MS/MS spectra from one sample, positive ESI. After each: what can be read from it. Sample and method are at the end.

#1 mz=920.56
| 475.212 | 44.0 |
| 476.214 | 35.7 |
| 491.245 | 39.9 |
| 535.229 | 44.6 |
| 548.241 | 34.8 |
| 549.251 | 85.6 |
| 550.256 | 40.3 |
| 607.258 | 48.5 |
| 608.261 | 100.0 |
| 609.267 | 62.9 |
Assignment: C55H75N4O8+; most likely C55H74N4O8 as [M+H]+. No structure assigned. What was isolated is the M+1 isotope of that ion. Retention 10.5 min.

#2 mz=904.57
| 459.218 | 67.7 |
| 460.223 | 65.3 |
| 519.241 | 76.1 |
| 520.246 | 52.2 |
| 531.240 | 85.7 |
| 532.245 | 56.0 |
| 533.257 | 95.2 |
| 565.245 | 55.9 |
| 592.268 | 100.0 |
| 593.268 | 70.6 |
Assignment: Best ion formula, uncertain: C55H75N4O7+. What was isolated is the M+1 isotope of that ion. Retention 10.5 min.

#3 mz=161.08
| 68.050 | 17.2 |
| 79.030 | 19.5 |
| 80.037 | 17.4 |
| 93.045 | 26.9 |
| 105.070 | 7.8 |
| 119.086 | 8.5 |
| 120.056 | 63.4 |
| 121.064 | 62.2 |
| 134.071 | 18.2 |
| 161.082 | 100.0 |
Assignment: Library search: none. No confident formula. Fragments with one fitting formula: 93.045 C5H5N2+, 79.030 C4H3N2+, 68.050 C4H6N+. Retention 10.5 min.

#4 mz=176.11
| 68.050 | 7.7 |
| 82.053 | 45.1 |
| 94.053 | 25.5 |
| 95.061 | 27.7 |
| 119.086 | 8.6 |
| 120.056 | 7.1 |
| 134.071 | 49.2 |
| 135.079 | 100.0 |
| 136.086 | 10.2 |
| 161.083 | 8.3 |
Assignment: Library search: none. No confident formula. Retention 10.5 min.

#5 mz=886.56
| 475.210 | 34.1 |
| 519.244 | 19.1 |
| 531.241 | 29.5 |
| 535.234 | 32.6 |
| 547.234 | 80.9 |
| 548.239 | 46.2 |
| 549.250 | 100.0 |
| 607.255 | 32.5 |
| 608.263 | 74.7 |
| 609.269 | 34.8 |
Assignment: Best ion formula, uncertain: C55H73N4O6+. What was isolated is the M+1 isotope of that ion. Retention 10.5 min.

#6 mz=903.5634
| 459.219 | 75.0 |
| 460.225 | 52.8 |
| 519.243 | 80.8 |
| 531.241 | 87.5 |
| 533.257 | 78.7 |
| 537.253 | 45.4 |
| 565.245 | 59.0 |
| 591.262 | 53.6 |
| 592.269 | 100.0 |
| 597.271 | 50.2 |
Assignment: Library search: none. No confident formula. Retention 10.5 min.

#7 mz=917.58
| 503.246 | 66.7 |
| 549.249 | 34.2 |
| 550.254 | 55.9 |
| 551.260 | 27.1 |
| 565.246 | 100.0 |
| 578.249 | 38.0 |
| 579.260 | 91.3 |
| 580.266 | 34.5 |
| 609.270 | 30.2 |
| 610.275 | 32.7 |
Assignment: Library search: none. No confident formula. Retention 10.5 min.

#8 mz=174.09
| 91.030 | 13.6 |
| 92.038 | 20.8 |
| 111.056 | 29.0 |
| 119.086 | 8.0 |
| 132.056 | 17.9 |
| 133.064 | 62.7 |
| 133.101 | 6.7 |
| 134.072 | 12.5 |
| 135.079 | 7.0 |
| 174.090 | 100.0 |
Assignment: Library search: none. No confident formula. Fragments with one fitting formula: 132.056 C7H6N3+, 119.086 C9H11+. Retention 10.5 min.

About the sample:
Organism or sample type: Euphorbiaceae
Acquired on: Q-Exactive Plus
Preparation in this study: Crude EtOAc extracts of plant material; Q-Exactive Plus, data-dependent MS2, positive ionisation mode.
Extract: ethyl acetate
Material: plant crude extract
Setting: New Caledonia
Method: Q-Exactive Plus, ddMS2, positive mode
Study: New Caledonian Euphorbiaceae part1
